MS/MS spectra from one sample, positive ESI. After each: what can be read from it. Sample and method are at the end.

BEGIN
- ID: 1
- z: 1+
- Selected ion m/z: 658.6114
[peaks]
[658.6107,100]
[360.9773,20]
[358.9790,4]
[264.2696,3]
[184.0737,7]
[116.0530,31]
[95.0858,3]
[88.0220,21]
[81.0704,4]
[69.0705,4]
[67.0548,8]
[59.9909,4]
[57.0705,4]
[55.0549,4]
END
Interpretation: Tentative composition C41H81NNaO3+. Retention time: 5.4 min.

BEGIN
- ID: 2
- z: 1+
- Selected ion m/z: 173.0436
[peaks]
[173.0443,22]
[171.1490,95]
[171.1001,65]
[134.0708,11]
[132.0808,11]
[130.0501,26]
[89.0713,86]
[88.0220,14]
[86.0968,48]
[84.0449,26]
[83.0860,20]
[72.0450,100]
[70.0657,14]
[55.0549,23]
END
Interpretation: Tentative composition C6H6N4NaO+. This ion alone may not settle the call. Much of the strong signal is not assigned to this ion. Retention time: 5.3 min.

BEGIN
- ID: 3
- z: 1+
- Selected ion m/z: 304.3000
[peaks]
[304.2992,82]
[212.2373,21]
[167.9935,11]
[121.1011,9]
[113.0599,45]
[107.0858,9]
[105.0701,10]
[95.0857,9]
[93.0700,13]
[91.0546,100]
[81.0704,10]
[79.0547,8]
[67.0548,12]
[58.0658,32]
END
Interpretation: Likely Benzododecinium, CCCCCCCCCCCC[N+](C)(C)Cc1ccccc1 or a close isomer (C21H38N, [M]+). This scan alone may not settle the call. Retention time: 5.3 min.
Fragment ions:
- 304.2992 C21H38N+ precursor
- 212.2373 C14H30N+ (C7H8 lost)
- 121.1011 C9H13+
- 107.0858 C8H11+
- 105.0701 C8H9+
- 95.0857 C7H11+
- 93.0700 C7H9+
- 91.0546 C7H7+
- 81.0704 C6H9+
- 79.0547 C6H7+
- 67.0548 C5H7+
- 58.0658 C3H8N+
Structure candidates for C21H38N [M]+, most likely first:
- Benzododecinium, CCCCCCCCCCCC[N+](C)(C)Cc1ccccc1 0.77
- not listed 0.23

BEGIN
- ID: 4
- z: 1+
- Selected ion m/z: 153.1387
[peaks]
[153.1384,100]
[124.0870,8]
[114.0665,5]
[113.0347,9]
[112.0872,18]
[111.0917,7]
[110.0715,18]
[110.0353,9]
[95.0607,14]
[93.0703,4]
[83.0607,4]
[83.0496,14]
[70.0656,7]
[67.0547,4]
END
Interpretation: Tentative composition C9H17N2+. This scan alone may not settle the call. Retention time: 5.4 min.

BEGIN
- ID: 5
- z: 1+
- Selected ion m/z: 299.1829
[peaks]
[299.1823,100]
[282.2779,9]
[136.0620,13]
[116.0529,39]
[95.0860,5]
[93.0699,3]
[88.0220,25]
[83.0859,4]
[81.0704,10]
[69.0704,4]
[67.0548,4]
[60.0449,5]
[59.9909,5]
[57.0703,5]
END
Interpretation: Small ions: 136.0620 C5H6N5+, 95.0860 C7H11+, 93.0699 C7H9+, 83.0859 C6H11+, 81.0704 C6H9+, 69.0704 C5H9+, 67.0548 C5H7+, 60.0449 C2H6NO+, 57.0703 C4H9+. Retention time: 5.3 min.

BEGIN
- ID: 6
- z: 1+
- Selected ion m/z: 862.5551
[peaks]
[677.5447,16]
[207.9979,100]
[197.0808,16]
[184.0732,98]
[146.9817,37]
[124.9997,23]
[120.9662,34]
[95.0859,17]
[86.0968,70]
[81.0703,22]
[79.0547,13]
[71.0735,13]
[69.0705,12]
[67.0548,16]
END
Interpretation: Small ions: 95.0859 C7H11+, 86.0968 C5H12N+, 81.0703 C6H9+, 79.0547 C6H7+, 69.0705 C5H9+, 67.0548 C5H7+. Retention time: 5.3 min.

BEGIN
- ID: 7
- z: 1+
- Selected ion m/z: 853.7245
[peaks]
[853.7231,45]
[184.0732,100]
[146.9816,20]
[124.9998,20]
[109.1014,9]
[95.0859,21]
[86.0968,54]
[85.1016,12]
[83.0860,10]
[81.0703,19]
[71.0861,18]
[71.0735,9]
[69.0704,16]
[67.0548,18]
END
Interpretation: Small ions: 109.1014 C8H13+, 95.0859 C7H11+, 86.0968 C5H12N+, 85.1016 C6H13+, 83.0860 C6H11+, 81.0703 C6H9+, 71.0861 C5H11+, 69.0704 C5H9+, 67.0548 C5H7+. Retention time: 5.4 min.

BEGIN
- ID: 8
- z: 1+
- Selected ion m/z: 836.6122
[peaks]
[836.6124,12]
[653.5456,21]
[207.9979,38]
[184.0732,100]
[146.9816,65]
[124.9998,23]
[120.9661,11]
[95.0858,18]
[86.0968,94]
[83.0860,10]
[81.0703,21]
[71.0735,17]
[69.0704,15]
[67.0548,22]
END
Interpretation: Small ions: 95.0858 C7H11+, 86.0968 C5H12N+, 83.0860 C6H11+, 81.0703 C6H9+, 69.0704 C5H9+, 67.0548 C5H7+. Retention time: 5.4 min.

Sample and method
Species: Mus musculus
Acquired on: Q Exactive Plus
Preparation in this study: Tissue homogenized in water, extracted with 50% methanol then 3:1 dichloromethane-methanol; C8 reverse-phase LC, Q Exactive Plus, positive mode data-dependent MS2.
Run details: treatment: benznidazole; material: large intestine tissue; intestine segment position: C; health: acute Chagas disease (T. cruzi infected); time: 10 days of treatment
Project: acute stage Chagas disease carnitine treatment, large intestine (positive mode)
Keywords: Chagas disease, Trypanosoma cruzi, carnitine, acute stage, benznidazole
